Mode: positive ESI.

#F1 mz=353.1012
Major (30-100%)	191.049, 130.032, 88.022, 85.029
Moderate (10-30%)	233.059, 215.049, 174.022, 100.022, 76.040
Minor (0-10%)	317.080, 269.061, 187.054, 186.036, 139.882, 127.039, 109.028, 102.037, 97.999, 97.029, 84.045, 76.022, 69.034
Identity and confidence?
Losses from the precursor: C6H10O5 to 191.049. Tentative formulas, best first: C12H21N2O8S+, score 0.73. If right, neutral C12H20N2O8S, [M+H]+. Assuming C12H21N2O8S+: peaks explained: 233.059 C8H13N2O4S+, 215.049 C8H11N2O3S+, 191.049 C6H11N2O3S+, 187.054 C7H11N2O2S+, 174.022 C6H8NO3S+, 130.032 C5H8NOS+, 127.039 C6H7O3+, 109.028 C6H5O2+, 102.037 C4H8NS+, 100.022 C4H6NS+, 97.029 C5H5O2+, 88.022 C3H6NS+, 85.029 C4H5O2+, 84.045 C4H6NO+, 76.040 C2H6NO2+, 76.022 C2H6NS+, 69.034 C4H5O+. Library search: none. Elutes at 0.4 min.

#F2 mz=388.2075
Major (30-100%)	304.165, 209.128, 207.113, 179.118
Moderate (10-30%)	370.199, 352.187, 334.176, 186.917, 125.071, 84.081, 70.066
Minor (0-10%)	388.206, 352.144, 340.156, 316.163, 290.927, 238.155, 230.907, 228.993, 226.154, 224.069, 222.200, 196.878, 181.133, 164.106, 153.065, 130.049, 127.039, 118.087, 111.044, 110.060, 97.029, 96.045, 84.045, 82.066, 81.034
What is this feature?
Likely formula C17H29N3O7 ([M+H]+, ion C17H30N3O7+). Likely class: Carboxylic acids and derivatives. Elutes at 0.3 min.
Peak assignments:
70.066 C4H8N+
84.081 C5H10N+
110.060 C6H8NO+
125.071 C6H9N2O+
179.118 C10H15N2O+
207.113 C11H15N2O2+
209.128 C11H17N2O2+
334.176 C17H24N3O4+
352.187 C17H26N3O5+
388.206 C17H30N3O7+ precursor
Chance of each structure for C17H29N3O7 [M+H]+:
O=C(CNCCCCC1NC(=O)C2CCCN2C1=O)C(O)C(O)C(O)CO (in silico), p=0.20
other, p=0.80

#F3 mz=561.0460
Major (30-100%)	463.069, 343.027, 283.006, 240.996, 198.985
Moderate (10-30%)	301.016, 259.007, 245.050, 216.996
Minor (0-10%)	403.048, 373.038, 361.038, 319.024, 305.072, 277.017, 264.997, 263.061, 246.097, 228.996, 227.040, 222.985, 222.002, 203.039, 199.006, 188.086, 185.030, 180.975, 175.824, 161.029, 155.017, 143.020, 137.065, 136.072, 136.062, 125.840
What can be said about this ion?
Losses from the precursor: H3PO4 to 463.069. Low-mass fragments fit 136.062 C5H6N5+. No confident formula. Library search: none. Elutes at 0.3 min.

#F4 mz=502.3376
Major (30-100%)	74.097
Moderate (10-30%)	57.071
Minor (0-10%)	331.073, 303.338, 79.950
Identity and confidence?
Low-mass fragments fit 74.097 C4H12N+. Tentative formulas, best first: C26H48NO8+, score 0.34. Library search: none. Elutes at 5.1 min.

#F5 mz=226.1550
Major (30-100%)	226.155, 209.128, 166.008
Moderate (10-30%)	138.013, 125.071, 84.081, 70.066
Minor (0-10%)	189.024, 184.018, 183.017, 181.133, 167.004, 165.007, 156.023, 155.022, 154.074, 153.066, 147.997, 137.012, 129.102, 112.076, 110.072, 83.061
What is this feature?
Likely formula C11H19N3O2 ([M+H]+, ion C11H20N3O2+). Likely class: Carboxylic acids and derivatives. Elutes at 0.3 min.
Peak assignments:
70.066 C4H8N+
84.081 C5H10N+
125.071 C6H9N2O+
181.133 C10H17N2O+
209.128 C11H17N2O2+
226.155 C11H20N3O2+ precursor
Chance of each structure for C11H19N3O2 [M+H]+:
NCCCCC1NC(=O)C2CCCN2C1=O, p=0.30
other, p=0.70

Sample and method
Organisms in the study include: Botrytis cinerea, Bacillus subtilis
Acquired on: Q Exactive HF
Study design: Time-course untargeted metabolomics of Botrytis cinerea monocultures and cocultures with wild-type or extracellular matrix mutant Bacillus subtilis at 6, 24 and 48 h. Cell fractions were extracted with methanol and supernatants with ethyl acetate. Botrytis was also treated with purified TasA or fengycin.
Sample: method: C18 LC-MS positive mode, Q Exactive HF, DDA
Project: Botrytis-Bacillus - Interaction
Keywords: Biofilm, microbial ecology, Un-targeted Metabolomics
